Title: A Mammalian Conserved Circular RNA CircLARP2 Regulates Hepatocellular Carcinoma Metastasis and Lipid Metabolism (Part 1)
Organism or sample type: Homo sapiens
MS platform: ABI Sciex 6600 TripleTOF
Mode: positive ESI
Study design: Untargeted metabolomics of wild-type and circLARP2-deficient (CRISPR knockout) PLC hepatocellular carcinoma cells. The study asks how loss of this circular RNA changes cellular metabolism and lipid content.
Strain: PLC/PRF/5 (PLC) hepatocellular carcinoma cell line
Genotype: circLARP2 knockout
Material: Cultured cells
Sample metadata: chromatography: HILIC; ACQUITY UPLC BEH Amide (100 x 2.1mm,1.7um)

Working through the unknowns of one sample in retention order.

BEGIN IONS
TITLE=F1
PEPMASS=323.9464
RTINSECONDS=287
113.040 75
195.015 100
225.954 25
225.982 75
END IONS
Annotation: Reads as inorganic or metal-containing ion. A better scan would help confirm this. (p = 0.78)

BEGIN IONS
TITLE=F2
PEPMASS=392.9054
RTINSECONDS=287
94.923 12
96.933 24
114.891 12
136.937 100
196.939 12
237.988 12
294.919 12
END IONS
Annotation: Reads as inorganic or metal-containing ion. (p = 0.80)

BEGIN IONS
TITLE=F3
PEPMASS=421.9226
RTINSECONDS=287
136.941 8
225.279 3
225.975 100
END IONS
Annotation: Reads as inorganic or metal-containing ion. (p = 0.80)
